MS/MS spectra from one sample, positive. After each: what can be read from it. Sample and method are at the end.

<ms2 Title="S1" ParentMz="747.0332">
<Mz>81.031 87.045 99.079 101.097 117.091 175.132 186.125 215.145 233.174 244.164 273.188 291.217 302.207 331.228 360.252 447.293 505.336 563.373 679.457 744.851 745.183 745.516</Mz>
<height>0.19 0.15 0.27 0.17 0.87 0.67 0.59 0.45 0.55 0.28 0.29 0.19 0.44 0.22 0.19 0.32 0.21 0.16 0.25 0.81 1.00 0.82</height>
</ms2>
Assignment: Low-mass fragments fit 117.091 C6H13O2+, 101.097 C6H13O+. Formula: undetermined. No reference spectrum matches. RT 505 s.

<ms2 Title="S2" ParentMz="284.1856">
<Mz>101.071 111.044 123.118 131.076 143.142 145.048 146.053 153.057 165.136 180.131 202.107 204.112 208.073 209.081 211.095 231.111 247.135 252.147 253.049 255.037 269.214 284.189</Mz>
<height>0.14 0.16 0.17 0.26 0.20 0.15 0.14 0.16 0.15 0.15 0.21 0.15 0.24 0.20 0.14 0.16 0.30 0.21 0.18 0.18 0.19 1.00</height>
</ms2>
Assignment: Tentative composition C15H26NO4+. RT 149 s.

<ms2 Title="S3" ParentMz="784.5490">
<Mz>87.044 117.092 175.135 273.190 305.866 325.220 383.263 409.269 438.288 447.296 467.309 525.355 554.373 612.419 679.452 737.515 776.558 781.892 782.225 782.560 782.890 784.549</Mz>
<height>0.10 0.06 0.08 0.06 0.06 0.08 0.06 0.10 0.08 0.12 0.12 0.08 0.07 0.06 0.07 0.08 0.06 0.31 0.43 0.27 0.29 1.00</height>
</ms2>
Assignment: Low-mass fragments fit 87.044 C4H7O2+. Formula: undetermined. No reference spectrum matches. RT 601 s.

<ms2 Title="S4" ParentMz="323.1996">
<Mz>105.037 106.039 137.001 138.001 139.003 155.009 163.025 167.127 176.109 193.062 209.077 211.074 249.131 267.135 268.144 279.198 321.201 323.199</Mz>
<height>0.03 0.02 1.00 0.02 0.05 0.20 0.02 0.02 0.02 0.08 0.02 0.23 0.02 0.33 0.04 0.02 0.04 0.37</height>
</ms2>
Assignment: Tentative composition C15H32O5P+. A better scan would help confirm this. Confidence 0.65. RT 341 s.
Ranked candidates for C15H31O5P [M+H]+: (1-dodecoxy-1-oxopropan-2-yl)phosphonic acid, CCCCCCCCCCCCOC(=O)C(C)P(=O)(O)O 13%; butyl 3-dibutoxyphosphorylpropanoate, CCCCOC(=O)CCP(=O)(OCCCC)OCCCC 4%; other 83%
Assigned peaks: 323.199 = precursor; 267.135 = C11H24O5P+ (C4H8 lost); 193.062 = C7H14O4P+; 155.009 = C3H8O5P+; 137.001 = C3H6O4P+

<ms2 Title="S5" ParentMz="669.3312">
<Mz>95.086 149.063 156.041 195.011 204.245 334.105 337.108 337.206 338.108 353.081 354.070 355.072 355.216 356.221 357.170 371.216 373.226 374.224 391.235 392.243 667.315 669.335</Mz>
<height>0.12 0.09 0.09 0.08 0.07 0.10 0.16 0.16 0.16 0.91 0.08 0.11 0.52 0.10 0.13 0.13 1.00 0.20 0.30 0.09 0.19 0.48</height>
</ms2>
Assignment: Low-mass fragments fit 95.086 C7H11+. Formula: undetermined. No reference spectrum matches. RT 321 s.

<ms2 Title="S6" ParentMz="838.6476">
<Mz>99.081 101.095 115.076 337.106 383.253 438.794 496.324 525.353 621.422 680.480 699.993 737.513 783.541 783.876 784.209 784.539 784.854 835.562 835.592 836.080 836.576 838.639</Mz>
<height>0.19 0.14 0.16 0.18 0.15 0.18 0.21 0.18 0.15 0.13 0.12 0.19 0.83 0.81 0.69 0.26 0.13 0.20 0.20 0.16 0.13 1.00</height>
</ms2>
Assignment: Low-mass fragments fit 115.076 C6H11O2+, 99.081 C6H11O+. Formula: undetermined. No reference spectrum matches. RT 593 s.

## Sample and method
Organism: Homo sapiens
Acquired on: maXis
Sample metadata: material: feces
Dataset: Danone fermentation study
